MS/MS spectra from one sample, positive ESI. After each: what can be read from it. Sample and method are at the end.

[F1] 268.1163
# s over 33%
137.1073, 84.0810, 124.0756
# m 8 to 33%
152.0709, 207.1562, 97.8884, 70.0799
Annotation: By mass alone: 152.0709 C8H10NO2+, 137.1073 C8H13N2+, 84.0810 C5H10N+. Often a marker: 84.0810 (lysine or pipecolate immonium); isomers are possible. Formula: undetermined. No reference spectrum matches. Observed at 2.2 min.

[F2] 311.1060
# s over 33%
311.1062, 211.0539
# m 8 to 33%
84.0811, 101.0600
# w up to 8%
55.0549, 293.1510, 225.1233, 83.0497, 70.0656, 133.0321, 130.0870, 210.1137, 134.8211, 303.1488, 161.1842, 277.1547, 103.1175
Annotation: Ranked ion formulas (unconfirmed): C14H19N2O4S+, score 0.56. The first would be C14H18N2O4S as [M+H]+. If C14H19N2O4S+: peaks explained: 225.1233 C11H17N2O3+, 211.0539 C9H11N2O2S+, 210.1137 C11H16NO3+, 133.0321 C5H9O2S+, 130.0870 C6H12NO2+, 101.0600 C5H9O2+, 84.0811 C5H10N+, 83.0497 C5H7O+, 70.0656 C4H8N+, 55.0549 C4H7+. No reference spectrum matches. Observed at 2.2 min.

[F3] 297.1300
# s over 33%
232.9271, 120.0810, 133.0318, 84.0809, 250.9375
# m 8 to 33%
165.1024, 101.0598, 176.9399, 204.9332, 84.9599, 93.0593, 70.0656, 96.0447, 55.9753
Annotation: By mass alone: 96.0447 C5H6NO+, 84.0809 C5H10N+, 70.0656 C4H8N+. Often a marker: 84.0809 (lysine or pipecolate immonium); isomers are possible. Formula: undetermined. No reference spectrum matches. Observed at 2.2 min.

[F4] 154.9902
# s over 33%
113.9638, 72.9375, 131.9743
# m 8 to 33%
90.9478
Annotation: Reads as inorganic or metal-containing ion. (p = 0.80). Observed at 2.2 min.

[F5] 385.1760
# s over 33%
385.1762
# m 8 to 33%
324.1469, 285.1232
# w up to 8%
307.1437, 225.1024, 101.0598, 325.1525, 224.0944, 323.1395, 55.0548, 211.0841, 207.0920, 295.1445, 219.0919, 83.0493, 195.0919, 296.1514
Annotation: Ranked ion formulas (unconfirmed): C21H25N2O5+, score 0.85. The first would be C21H24N2O5 as [M+H]+. If C21H25N2O5+: assigned ions: 323.1395 C19H19N2O3+, 307.1437 C19H19N2O2+, 295.1445 C18H19N2O2+, 285.1232 C16H17N2O3+, 225.1024 C14H13N2O+, 219.0919 C15H11N2+, 207.0920 C14H11N2+, 195.0919 C13H11N2+, 101.0598 C5H9O2+, 83.0493 C5H7O+, 55.0548 C4H7+. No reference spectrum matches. Observed at 2.2 min.

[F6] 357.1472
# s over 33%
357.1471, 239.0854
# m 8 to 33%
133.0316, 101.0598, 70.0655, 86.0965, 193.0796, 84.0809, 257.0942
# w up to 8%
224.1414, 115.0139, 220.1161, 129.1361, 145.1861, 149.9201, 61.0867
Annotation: By mass alone: 86.0965 C5H12N+, 84.0809 C5H10N+, 70.0655 C4H8N+. Often a marker: 86.0965 (leucine or isoleucine immonium), 84.0809 (lysine or pipecolate immonium), 70.0655 (proline immonium); isomers are possible. Ranked ion formulas (unconfirmed): C16H25N2O5S+, score 0.15. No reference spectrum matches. Observed at 2.2 min.

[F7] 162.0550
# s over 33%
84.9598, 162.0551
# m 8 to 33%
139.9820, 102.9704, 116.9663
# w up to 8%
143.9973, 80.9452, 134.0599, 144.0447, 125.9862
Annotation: Likely magnesium adduct ion: MgC3H12N3OS+. (p = 0.56). Observed at 2.2 min.

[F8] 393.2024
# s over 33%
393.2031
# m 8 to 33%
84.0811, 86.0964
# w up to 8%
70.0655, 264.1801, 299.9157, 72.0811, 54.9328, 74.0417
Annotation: Best ion formula, uncertain: C20H29N2O6+. This ion alone may not settle the call. (p = 0.62). Observed at 2.2 min.
Annotated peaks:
393.2031 C20H29N2O6+ precursor
86.0964 C5H12N+
84.0811 C5H10N+
72.0811 C4H10N+
70.0655 C4H8N+

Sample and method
Species: Rattus norvegicus
MS platform: Q Exactive
Preparation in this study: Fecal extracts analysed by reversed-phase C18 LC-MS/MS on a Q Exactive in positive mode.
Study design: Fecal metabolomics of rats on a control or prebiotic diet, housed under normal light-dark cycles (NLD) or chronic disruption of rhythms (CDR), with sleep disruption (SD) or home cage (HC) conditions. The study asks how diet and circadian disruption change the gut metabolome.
Treatment: control diet
Material: feces
Project: ONR Primary - Rat - fecal
MassIVE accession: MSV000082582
